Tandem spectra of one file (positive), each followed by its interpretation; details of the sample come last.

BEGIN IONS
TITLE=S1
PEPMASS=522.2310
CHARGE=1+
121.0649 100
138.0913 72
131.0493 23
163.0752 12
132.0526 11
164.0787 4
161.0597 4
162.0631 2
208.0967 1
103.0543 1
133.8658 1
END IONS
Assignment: Likely formula C24H37NO10 ([M+Na]+, ion C24H37NNaO10+). Another ion of the same compound would help confirm this. tR 115 s.
Peaks: 121.0649 C8H9O+; 131.0493 C9H7O+; 138.0913 C8H12NO+; 163.0752 C10H11O2+

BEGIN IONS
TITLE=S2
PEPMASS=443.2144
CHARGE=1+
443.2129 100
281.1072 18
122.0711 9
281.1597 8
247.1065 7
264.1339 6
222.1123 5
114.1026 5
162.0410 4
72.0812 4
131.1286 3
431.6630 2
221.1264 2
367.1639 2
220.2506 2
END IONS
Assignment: Ion formula probably C22H32N2NaO6+. Another ion of the same compound would help confirm this. tR 116 s.
Peaks: 72.0812 C4H10N+; 162.0410 C6H7N2NaO2+•; 221.1264 C10H18N2NaO2+; 222.1123 C12H16NO3+; 367.1639 C19H24N2NaO4+ loss of C3H8O2; 443.2129 C22H32N2NaO6+ (precursor)

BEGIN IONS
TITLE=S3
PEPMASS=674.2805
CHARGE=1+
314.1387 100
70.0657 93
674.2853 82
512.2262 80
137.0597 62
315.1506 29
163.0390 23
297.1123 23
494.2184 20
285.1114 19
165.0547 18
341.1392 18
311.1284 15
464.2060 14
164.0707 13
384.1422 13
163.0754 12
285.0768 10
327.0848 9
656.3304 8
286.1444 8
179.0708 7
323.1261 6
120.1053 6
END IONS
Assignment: Precursor loses C6H12O6 to 494.2184. By mass alone: 137.0597 C8H9O2+. tR 116 s.

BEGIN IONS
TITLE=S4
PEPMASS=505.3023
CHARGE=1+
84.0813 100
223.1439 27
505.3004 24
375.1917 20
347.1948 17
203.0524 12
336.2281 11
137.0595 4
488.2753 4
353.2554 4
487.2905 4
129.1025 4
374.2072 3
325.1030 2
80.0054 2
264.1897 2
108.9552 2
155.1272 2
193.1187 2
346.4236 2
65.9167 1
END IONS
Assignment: Ion formula probably C26H41N4O6+. Likely class: Carboxylic acids and derivatives. tR 125 s.
Peaks: 84.0813 C5H10N+; 137.0595 C8H9O2+; 223.1439 C12H19N2O2+; 336.2281 C18H30N3O3+ loss of C8H11NO3; 353.2554 C18H33N4O3+ loss of C8H8O3; 375.1917 C20H27N2O5+ loss of C6H14N2O; 488.2753 C26H38N3O6+ loss of NH3; 505.3004 C26H41N4O6+ (precursor)

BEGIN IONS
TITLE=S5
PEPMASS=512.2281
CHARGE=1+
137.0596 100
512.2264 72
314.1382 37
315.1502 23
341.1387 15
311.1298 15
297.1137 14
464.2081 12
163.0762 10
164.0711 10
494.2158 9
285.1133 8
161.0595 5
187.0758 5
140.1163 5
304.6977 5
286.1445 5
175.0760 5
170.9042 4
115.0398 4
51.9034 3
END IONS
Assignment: Likely formula C28H33NO8 ([M+H]+, ion C28H34NO8+). tR 125 s.
Peaks: 115.0398 C5H7O3+; 137.0596 C8H9O2+; 161.0595 C10H9O2+; 163.0762 C10H11O2+; 164.0711 C9H10NO2+; 175.0760 C11H11O2+; 187.0758 C12H11O2+; 285.1133 C17H17O4+; 286.1445 C17H20NO3+; 314.1382 C18H20NO4+ loss of C10H14O4; 341.1387 C20H21O5+ loss of C8H13NO3; 464.2081 C27H30NO6+ loss of CH4O2; 512.2264 C28H34NO8+ (precursor)
Chance of each structure for C28H33NO8 [M+H]+: COc1cc(C(O)C(CO)Oc2ccc(CCC3NCCc4cc(O)c(O)cc43)cc2OC)ccc1O (in silico) (0.14); other (0.86)

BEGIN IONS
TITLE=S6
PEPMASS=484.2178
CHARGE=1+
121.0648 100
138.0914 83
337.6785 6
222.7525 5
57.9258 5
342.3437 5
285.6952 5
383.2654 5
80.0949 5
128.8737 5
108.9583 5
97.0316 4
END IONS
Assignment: Ion formula probably C23H34NO10+. tR 138 s.
Peaks: 121.0648 C8H9O+

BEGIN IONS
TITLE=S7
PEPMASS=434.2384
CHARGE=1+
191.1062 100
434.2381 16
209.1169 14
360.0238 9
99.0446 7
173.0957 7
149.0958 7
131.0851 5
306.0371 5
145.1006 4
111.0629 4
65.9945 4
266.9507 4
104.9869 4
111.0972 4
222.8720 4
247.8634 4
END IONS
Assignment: Likely formula C20H32O9 ([M+NH4]+, ion C20H36NO9+). tR 143 s.
Peaks: 99.0446 C5H7O2+; 131.0851 C10H11+; 145.1006 C11H13+; 149.0958 C10H13O+; 173.0957 C12H13O+; 191.1062 C12H15O2+; 209.1169 C12H17O3+; 434.2381 C20H36NO9+ (precursor)

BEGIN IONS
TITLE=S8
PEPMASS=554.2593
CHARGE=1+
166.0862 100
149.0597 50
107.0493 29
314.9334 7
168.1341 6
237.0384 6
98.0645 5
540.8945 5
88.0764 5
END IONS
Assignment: By mass alone: 107.0493 C7H7O+. Formula candidates: C27H40NO11+ (61% of fragment height). tR 145 s.

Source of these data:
Organism: Dioon edule
Instrument: Orbitrap Fusion
This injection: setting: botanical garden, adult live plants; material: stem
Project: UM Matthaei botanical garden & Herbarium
Keywords: Plant peptides
Repository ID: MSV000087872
